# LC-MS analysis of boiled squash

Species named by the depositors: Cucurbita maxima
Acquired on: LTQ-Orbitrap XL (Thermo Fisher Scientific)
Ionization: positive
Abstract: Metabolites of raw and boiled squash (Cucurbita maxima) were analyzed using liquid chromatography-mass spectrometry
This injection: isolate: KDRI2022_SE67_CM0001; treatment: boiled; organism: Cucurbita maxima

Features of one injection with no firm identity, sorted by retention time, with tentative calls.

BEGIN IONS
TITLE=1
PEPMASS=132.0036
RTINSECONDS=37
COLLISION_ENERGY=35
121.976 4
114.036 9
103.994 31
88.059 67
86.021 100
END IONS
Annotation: Reads as inorganic or metal-containing ion. This scan alone may not settle the call. Confidence 0.78.

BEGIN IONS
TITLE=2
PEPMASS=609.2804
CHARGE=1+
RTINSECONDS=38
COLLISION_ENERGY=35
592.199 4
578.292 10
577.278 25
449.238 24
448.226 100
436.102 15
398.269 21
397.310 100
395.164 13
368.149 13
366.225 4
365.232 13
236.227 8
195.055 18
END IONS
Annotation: Tentatively Reserpine, COC(=O)C1C2CC3c4[nH]c5cc(OC)ccc5c4CCN3CC2CC(OC(=O)c2cc(OC)c(OC)c(OC)c2)C1OC (C33H40N2O9, [M+H]+). This scan alone may not settle the call. Confidence 0.51.
Peak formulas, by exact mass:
  195.055: C12H7N2O+
  366.225: C20H32NO5+
  368.149: C21H22NO5+
  395.164: C22H23N2O5+
  398.269: C25H36NO3+
  436.102: C23H18NO8+
  448.226: C31H30NO2+
Structure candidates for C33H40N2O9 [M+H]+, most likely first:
  Reserpine, COC(=O)C1C2CC3c4[nH]c5cc(OC)ccc5c4CCN3CC2CC(OC(=O)c2cc(OC)c(OC)c(OC)c2)C1OC 51%
  Methoserpidine, COC(=O)C1C2CC3c4[nH]c5ccc(OC)cc5c4CCN3CC2CC(OC(=O)c2cc(OC)c(OC)c(OC)c2)C1OC 14%
  something else 35%

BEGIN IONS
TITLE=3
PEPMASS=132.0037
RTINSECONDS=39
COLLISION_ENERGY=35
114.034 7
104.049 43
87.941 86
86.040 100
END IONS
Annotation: Reads as inorganic or metal-containing ion. This scan alone may not settle the call. Confidence 0.78.

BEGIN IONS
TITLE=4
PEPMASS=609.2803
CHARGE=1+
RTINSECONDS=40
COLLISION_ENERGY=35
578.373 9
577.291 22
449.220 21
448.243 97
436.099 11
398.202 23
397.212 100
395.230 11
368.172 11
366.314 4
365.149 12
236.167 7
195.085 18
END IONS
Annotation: Tentatively Reserpine, COC(=O)C1C2CC3c4[nH]c5cc(OC)ccc5c4CCN3CC2CC(OC(=O)c2cc(OC)c(OC)c(OC)c2)C1OC (C33H40N2O9, [M+H]+). Confidence 0.56.
Peak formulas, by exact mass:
  195.085: C7H15O6+
  365.149: C21H21N2O4+
  368.172: C18H26NO7+
  436.099: C23H18NO8+
Structure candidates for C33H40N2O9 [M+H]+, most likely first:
  Reserpine, COC(=O)C1C2CC3c4[nH]c5cc(OC)ccc5c4CCN3CC2CC(OC(=O)c2cc(OC)c(OC)c(OC)c2)C1OC 56%
  Methoserpidine, COC(=O)C1C2CC3c4[nH]c5ccc(OC)cc5c4CCN3CC2CC(OC(=O)c2cc(OC)c(OC)c(OC)c2)C1OC 15%
  something else 29%

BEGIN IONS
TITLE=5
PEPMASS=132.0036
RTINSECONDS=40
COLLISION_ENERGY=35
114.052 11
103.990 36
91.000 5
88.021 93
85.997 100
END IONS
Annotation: Reads as inorganic or metal-containing ion. This scan alone may not settle the call. Confidence 0.78.

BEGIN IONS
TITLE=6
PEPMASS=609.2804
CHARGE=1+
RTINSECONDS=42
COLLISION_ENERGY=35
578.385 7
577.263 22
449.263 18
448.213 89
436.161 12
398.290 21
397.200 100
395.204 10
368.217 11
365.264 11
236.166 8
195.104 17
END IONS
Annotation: Tentatively Reserpine, COC(=O)C1C2CC3c4[nH]c5cc(OC)ccc5c4CCN3CC2CC(OC(=O)c2cc(OC)c(OC)c(OC)c2)C1OC (C33H40N2O9, [M+H]+). This scan alone may not settle the call. Confidence 0.56.
Peak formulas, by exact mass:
  236.166: C14H22NO2+
  436.161: C21H26NO9+
  448.213: C27H30NO5+
Structure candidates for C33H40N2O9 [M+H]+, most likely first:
  Reserpine, COC(=O)C1C2CC3c4[nH]c5cc(OC)ccc5c4CCN3CC2CC(OC(=O)c2cc(OC)c(OC)c(OC)c2)C1OC 56%
  Methoserpidine, COC(=O)C1C2CC3c4[nH]c5ccc(OC)cc5c4CCN3CC2CC(OC(=O)c2cc(OC)c(OC)c(OC)c2)C1OC 9%
  something else 35%

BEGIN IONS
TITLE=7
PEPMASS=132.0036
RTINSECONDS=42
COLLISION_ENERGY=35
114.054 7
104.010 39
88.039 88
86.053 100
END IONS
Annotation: Reads as inorganic or metal-containing ion. This scan alone may not settle the call. Confidence 0.78.

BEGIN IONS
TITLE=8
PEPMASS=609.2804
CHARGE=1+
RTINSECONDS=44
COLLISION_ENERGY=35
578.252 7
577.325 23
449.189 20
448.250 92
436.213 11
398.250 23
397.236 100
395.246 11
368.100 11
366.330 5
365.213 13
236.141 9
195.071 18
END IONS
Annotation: Tentatively Reserpine, COC(=O)C1C2CC3c4[nH]c5cc(OC)ccc5c4CCN3CC2CC(OC(=O)c2cc(OC)c(OC)c(OC)c2)C1OC (C33H40N2O9, [M+H]+). This scan alone may not settle the call. Confidence 0.58.
Peak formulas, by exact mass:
  368.100: C16H18NO9+
  398.250: C28H32NO+
  436.213: C26H30NO5+
  448.250: C28H34NO4+
  449.189: C22H29N2O8+
Structure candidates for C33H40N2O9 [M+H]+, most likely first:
  Reserpine, COC(=O)C1C2CC3c4[nH]c5cc(OC)ccc5c4CCN3CC2CC(OC(=O)c2cc(OC)c(OC)c(OC)c2)C1OC 58%
  Methoserpidine, COC(=O)C1C2CC3c4[nH]c5ccc(OC)cc5c4CCN3CC2CC(OC(=O)c2cc(OC)c(OC)c(OC)c2)C1OC 12%
  something else 30%

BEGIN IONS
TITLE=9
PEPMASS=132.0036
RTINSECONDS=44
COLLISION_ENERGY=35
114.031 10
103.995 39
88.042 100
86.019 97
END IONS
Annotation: Reads as inorganic or metal-containing ion. This scan alone may not settle the call. Confidence 0.78.

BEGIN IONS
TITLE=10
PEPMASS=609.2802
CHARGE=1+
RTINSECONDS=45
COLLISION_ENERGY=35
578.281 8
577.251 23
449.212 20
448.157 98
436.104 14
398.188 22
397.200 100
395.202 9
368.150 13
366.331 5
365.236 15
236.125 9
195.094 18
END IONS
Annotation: Tentatively Methoserpidine, COC(=O)C1C2CC3c4[nH]c5ccc(OC)cc5c4CCN3CC2CC(OC(=O)c2cc(OC)c(OC)c(OC)c2)C1OC or a related isomer (C33H40N2O9, [M+H]+). This scan alone may not settle the call. Confidence 0.50.
Peak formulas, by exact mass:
  368.150: C21H22NO5+
  436.104: C23H18NO8+
  448.157: C22H26NO9+
  449.212: C31H29O3+
  577.251: C32H37N2O8+
Structure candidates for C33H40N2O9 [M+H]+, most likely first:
  Reserpine, COC(=O)C1C2CC3c4[nH]c5cc(OC)ccc5c4CCN3CC2CC(OC(=O)c2cc(OC)c(OC)c(OC)c2)C1OC 30%
  Methoserpidine, COC(=O)C1C2CC3c4[nH]c5ccc(OC)cc5c4CCN3CC2CC(OC(=O)c2cc(OC)c(OC)c(OC)c2)C1OC 16%
  COC(=O)C1=C(OC)C(OC(=O)c2cc(OC)c(OC)c(OC)c2)CC2CN3CCC4c5ccc(OC)cc5NC4C3CC12 3%
  something else 51%

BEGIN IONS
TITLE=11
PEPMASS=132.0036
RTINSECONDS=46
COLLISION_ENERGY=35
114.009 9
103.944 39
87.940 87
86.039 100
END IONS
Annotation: Reads as inorganic or metal-containing ion. This scan alone may not settle the call. Confidence 0.78.

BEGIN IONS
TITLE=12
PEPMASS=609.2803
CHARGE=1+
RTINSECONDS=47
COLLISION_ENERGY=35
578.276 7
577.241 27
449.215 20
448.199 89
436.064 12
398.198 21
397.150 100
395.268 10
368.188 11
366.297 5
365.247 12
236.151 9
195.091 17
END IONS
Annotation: Tentatively Reserpine, COC(=O)C1C2CC3c4[nH]c5cc(OC)ccc5c4CCN3CC2CC(OC(=O)c2cc(OC)c(OC)c(OC)c2)C1OC (C33H40N2O9, [M+H]+). This scan alone may not settle the call. Confidence 0.50.
Peak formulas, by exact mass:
  195.091: C13H11N2+
  236.151: C10H22NO5+
  395.268: C25H35N2O2+
  397.150: C19H25O9+
  398.198: C23H28NO5+
  448.199: C23H30NO8+
Structure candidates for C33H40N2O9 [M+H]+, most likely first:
  Reserpine, COC(=O)C1C2CC3c4[nH]c5cc(OC)ccc5c4CCN3CC2CC(OC(=O)c2cc(OC)c(OC)c(OC)c2)C1OC 50%
  Methoserpidine, COC(=O)C1C2CC3c4[nH]c5ccc(OC)cc5c4CCN3CC2CC(OC(=O)c2cc(OC)c(OC)c(OC)c2)C1OC 16%
  something else 34%

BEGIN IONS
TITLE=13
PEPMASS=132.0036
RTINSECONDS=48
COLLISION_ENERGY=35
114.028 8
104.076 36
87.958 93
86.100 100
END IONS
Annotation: Reads as inorganic or metal-containing ion. This scan alone may not settle the call. Confidence 0.78.

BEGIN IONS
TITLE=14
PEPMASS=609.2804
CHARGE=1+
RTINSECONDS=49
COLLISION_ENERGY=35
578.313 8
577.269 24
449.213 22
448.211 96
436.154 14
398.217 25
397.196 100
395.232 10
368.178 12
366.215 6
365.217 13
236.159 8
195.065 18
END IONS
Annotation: Tentatively Reserpine, COC(=O)C1C2CC3c4[nH]c5cc(OC)ccc5c4CCN3CC2CC(OC(=O)c2cc(OC)c(OC)c(OC)c2)C1OC (C33H40N2O9, [M+H]+). This scan alone may not settle the call. Confidence 0.51.
Peak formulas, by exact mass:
  195.065: C10H11O4+
  365.217: C17H33O8+
  395.232: C24H31N2O3+
  398.217: C20H32NO7+
  448.211: C27H30NO5+
Structure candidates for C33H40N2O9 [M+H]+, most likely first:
  Reserpine, COC(=O)C1C2CC3c4[nH]c5cc(OC)ccc5c4CCN3CC2CC(OC(=O)c2cc(OC)c(OC)c(OC)c2)C1OC 51%
  Methoserpidine, COC(=O)C1C2CC3c4[nH]c5ccc(OC)cc5c4CCN3CC2CC(OC(=O)c2cc(OC)c(OC)c(OC)c2)C1OC 16%
  something else 33%

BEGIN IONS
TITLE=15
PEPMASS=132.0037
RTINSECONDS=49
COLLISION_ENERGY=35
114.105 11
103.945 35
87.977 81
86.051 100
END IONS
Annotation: Reads as inorganic or metal-containing ion. This scan alone may not settle the call. Confidence 0.78.

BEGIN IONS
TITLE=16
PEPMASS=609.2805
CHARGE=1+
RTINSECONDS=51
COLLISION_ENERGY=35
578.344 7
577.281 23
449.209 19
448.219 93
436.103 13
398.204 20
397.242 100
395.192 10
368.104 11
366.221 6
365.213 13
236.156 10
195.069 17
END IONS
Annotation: Tentative composition C33H41N2O9+. This scan alone may not settle the call. Confidence 0.86.
Peak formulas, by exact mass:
  365.213: C24H29O3+
  366.221: C27H28N+
  436.103: C23H18NO8+
